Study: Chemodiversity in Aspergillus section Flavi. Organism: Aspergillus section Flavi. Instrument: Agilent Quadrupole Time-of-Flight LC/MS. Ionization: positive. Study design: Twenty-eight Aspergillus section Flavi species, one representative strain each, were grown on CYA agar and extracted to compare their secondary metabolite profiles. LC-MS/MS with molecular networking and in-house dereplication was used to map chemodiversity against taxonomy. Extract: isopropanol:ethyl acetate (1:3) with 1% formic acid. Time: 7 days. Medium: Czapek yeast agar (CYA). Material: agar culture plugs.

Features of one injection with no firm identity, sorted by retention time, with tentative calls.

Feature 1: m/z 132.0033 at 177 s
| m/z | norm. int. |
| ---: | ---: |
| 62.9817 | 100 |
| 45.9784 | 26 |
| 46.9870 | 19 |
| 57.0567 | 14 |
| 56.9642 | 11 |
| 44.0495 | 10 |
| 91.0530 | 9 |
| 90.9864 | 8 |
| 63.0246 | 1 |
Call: Reads as inorganic or metal-containing ion.

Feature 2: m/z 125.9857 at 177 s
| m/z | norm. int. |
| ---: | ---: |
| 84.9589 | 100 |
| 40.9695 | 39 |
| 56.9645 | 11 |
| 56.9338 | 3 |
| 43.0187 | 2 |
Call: Reads as inorganic or metal-containing ion.

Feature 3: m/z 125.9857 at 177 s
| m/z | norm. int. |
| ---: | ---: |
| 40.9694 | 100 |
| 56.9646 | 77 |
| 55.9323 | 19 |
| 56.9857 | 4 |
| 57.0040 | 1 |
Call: Reads as inorganic or metal-containing ion.

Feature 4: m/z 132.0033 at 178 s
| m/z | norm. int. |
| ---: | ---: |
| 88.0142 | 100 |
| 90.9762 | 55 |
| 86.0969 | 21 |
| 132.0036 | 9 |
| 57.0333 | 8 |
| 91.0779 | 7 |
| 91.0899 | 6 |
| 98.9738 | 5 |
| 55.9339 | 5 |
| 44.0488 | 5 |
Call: Reads as salt cluster ion (C3H4NO2Na2+). A better scan would help confirm this.

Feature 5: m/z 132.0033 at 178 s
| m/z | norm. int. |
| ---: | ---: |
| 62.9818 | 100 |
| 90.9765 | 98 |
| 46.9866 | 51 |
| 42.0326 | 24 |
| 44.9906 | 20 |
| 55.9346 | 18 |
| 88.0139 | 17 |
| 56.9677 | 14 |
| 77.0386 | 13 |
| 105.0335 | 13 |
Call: Reads as inorganic or metal-containing ion.

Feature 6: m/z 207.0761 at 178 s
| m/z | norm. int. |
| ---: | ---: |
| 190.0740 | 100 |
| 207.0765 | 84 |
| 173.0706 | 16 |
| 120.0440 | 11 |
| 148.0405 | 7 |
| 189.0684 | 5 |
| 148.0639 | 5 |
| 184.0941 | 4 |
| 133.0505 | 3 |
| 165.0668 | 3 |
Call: Composition C10H11N2O3+; not identified further. A better scan would help confirm this.
Peaks:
- 120.0440 C7H6NO+
- 190.0740 C10H10N2O2+•
- 207.0765 C10H11N2O3+ precursor

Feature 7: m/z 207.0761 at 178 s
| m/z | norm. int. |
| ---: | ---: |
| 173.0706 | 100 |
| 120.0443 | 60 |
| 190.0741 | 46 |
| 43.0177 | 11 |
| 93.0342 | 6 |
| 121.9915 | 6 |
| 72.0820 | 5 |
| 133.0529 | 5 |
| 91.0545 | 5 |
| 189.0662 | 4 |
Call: C10H11N2O3+; most likely C10H10N2O3 as [M+H]+. No structure assigned.
Chance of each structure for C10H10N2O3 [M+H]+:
- mequidox, Cc1c(CO)[n+]([O-])c2ccccc2[n+]1[O-] (27%)
- none of these (73%)
Peaks:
- 43.0177 C2H3O+
- 91.0545 C7H7+
- 93.0342 C6H5O+
- 120.0443 C7H6NO+
- 189.0662 C10H9N2O2+
- 190.0741 C10H10N2O2+•

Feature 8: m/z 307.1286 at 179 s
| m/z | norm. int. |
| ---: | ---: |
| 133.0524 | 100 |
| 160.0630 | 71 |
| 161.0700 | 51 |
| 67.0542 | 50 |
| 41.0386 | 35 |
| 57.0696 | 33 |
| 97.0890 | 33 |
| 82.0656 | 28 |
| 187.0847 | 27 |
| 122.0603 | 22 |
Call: Tentative composition C15H19N2O5+.
Chance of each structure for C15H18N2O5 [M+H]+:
- COC(=O)c1ccc(NC(=O)C(=O)NCC2CCCO2)cc1 (7%)
- dimethyl 2-(7-amino-3-oxo-1H-isoindol-2-yl)pentanedioate, COC(=O)CCC(C(=O)OC)N1Cc2c(N)cccc2C1=O (5%)
- none of these (88%)
Peaks:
- 41.0386 C3H5+
- 57.0696 C4H9+
- 67.0542 C5H7+
- 82.0656 C5H8N+
- 122.0603 C7H8NO+
- 133.0524 C8H7NO+•
- 160.0630 C9H8N2O+•
- 161.0700 C9H9N2O+

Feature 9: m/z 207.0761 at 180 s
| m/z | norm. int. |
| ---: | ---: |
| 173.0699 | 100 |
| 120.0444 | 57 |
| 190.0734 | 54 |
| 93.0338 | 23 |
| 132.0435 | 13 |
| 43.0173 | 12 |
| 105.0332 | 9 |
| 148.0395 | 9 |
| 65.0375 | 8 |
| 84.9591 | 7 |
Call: C10H11N2O3+; most likely C10H10N2O3 as [M+H]+. No structure assigned.
Chance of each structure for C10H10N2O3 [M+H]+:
- mequidox, Cc1c(CO)[n+]([O-])c2ccccc2[n+]1[O-] (27%)
- none of these (73%)
Peaks:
- 43.0173 C2H3O+
- 65.0375 C5H5+
- 93.0338 C6H5O+
- 105.0332 C7H5O+
- 120.0444 C7H6NO+
- 132.0435 C8H6NO+
- 148.0395 C8H6NO2+
- 190.0734 C10H10N2O2+•

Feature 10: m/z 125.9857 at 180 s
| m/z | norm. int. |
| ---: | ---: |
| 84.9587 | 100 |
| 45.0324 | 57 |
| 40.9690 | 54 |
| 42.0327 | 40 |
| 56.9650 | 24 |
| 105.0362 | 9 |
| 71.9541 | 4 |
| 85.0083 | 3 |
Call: Reads as inorganic or metal-containing ion.

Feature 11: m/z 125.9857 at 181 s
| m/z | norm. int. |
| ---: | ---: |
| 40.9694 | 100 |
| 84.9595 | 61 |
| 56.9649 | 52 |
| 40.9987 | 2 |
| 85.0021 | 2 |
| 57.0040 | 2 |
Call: Reads as inorganic or metal-containing ion.

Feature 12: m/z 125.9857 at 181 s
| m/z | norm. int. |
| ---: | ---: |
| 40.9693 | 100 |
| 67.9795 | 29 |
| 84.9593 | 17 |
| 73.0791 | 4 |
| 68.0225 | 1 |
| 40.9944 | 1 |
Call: Reads as inorganic or metal-containing ion.

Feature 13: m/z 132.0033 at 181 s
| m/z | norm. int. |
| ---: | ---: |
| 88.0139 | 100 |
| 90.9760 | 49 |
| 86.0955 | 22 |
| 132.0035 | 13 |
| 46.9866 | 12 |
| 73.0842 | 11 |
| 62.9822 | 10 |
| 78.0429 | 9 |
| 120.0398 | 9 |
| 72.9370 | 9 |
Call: Reads as salt cluster ion (C3H4NO2Na2+). A better scan would help confirm this.

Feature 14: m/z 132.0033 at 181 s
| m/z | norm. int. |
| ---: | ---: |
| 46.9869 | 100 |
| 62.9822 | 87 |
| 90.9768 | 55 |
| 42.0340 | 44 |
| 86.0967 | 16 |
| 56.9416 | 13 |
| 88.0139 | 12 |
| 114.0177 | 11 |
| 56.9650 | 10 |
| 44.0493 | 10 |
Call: Reads as inorganic or metal-containing ion.

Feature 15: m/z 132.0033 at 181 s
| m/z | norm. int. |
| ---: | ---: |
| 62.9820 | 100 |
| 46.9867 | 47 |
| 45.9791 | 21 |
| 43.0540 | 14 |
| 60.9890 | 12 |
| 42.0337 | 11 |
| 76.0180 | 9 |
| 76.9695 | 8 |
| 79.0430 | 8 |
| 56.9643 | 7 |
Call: Reads as inorganic or metal-containing ion.

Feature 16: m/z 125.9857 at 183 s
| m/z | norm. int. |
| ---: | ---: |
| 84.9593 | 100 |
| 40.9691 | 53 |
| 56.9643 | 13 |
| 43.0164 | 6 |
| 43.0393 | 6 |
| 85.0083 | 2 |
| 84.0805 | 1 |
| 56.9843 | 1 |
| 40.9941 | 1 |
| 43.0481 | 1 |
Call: Reads as inorganic or metal-containing ion.

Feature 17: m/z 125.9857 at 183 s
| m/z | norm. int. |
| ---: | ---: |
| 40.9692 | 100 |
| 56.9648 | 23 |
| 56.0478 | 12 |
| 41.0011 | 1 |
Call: Reads as inorganic or metal-containing ion.

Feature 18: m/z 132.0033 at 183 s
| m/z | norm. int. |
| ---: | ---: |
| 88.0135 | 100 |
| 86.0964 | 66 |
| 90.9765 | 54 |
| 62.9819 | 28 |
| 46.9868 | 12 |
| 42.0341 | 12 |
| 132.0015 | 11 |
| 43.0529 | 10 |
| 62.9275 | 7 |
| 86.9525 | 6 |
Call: Reads as salt cluster ion (C3H4NO2Na2+). A better scan would help confirm this.

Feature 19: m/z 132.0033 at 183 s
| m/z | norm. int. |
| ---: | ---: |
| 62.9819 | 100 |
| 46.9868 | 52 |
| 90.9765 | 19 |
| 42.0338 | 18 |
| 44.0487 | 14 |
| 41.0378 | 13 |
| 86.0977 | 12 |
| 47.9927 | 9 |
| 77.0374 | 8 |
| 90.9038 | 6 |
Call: Reads as salt cluster ion (C3H4NO2Na2+).

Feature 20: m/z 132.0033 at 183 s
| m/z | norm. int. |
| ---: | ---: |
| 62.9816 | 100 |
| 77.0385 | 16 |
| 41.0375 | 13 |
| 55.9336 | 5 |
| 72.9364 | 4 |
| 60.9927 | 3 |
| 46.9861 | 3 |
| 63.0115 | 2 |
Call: Reads as salt cluster ion (C3H4NO2Na2+). A better scan would help confirm this.

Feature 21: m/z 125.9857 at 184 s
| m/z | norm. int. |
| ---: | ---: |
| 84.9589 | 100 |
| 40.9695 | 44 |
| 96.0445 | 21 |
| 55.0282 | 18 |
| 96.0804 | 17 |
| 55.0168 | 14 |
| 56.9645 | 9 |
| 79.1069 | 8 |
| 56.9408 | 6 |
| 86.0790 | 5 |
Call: Reads as inorganic or metal-containing ion.

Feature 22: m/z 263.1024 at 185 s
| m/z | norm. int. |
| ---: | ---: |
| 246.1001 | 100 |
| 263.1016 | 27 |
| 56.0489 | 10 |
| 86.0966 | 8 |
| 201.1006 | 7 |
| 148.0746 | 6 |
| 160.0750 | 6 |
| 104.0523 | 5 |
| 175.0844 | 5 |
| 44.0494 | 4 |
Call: C13H15N2O4+; most likely C13H14N2O4 as [M+H]+. No structure assigned. A better scan would help confirm this.
Peaks:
- 44.0494 C2H6N+
- 56.0489 C3H6N+
- 148.0746 C9H10NO+
- 160.0750 C10H10NO+
- 201.1006 C12H13N2O+
- 246.1001 C13H14N2O3+•
- 263.1016 C13H15N2O4+ precursor

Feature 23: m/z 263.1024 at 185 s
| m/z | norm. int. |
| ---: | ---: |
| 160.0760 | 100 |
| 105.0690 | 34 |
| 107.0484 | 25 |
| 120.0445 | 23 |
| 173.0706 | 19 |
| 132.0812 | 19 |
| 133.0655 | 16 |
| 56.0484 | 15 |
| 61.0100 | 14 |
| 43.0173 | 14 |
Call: C13H15N2O4+; most likely C13H14N2O4 as [M+H]+. No structure assigned.
Peaks:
- 43.0173 C2H3O+
- 56.0484 C3H6N+
- 105.0690 C8H9+
- 107.0484 C7H7O+
- 120.0445 C7H6NO+
- 132.0812 C9H10N+
- 160.0760 C10H10NO+
- 173.0706 C10H9N2O+

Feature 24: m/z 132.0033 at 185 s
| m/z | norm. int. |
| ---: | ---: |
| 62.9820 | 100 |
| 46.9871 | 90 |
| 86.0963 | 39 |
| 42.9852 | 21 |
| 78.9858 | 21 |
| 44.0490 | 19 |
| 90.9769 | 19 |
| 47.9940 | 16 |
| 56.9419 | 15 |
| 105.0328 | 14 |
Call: Reads as salt cluster ion (C3H4NO2Na2+).

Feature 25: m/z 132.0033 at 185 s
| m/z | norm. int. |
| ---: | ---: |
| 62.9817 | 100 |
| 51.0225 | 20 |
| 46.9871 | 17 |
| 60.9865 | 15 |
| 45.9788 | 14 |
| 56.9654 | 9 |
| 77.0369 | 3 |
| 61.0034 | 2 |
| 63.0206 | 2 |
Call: Reads as inorganic or metal-containing ion.

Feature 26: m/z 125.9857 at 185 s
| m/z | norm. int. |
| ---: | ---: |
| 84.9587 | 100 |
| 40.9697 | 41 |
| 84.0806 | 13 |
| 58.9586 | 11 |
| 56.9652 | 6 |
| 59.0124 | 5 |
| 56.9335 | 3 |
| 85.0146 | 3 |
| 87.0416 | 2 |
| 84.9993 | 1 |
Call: Reads as inorganic or metal-containing ion.

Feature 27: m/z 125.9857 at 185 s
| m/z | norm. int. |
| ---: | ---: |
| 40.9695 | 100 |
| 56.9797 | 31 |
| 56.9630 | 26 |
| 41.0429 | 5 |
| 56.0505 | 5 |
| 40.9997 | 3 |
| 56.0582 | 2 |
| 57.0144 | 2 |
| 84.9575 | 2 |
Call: Reads as inorganic or metal-containing ion.

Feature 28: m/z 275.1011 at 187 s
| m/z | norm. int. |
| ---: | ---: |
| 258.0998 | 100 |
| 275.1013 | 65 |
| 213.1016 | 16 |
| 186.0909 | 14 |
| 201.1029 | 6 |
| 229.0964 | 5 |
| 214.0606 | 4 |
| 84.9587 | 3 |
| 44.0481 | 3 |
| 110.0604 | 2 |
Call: Ranked ion formulas (unconfirmed): C14H15N2O4+ (score 0.71, explains 75%). If right, neutral C14H14N2O4, [M+H]+. If C14H15N2O4+: fragments: 229.0964 C13H13N2O2+, 213.1016 C13H13N2O+, 201.1029 C12H13N2O+, 186.0909 C12H12NO+. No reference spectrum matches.

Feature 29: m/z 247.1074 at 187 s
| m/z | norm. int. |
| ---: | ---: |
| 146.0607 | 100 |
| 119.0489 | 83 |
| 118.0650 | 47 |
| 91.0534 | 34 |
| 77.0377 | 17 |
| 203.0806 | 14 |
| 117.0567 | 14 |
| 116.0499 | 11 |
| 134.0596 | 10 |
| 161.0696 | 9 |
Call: C13H15N2O3+; most likely C13H14N2O3 as [M+H]+. No structure assigned.
Peaks:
- 77.0377 C6H5+
- 91.0534 C7H7+
- 116.0499 C8H6N+
- 117.0567 C8H7N+•
- 118.0650 C8H8N+
- 119.0489 C8H7O+
- 134.0596 C8H8NO+
- 161.0696 C9H9N2O+
- 203.0806 C11H11N2O2+

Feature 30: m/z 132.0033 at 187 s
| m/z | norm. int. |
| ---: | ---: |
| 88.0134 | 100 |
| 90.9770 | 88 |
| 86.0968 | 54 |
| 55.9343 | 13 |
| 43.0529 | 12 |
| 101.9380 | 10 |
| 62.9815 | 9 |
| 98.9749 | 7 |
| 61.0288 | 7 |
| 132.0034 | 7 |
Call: Reads as salt cluster ion (C3H4NO2Na2+). A better scan would help confirm this.

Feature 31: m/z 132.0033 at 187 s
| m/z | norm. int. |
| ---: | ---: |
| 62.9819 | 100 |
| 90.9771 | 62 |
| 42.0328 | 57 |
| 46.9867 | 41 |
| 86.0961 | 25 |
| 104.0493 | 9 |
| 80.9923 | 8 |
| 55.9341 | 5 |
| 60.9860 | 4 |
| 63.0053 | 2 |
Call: Reads as inorganic or metal-containing ion.

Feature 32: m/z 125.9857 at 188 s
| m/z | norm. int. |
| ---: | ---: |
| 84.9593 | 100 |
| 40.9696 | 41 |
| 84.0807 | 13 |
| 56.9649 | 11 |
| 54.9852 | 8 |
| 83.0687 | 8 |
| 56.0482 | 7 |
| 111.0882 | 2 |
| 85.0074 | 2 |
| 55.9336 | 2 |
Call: Reads as inorganic or metal-containing ion.

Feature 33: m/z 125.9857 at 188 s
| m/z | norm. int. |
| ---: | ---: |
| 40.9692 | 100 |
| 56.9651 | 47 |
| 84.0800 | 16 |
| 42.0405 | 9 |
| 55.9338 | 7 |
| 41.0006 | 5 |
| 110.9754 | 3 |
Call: Reads as inorganic or metal-containing ion.

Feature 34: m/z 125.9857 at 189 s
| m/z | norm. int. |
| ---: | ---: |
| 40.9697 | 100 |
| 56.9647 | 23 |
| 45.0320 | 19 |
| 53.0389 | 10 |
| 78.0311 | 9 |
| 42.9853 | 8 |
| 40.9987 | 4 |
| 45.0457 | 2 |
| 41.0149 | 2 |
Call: Reads as inorganic or metal-containing ion.
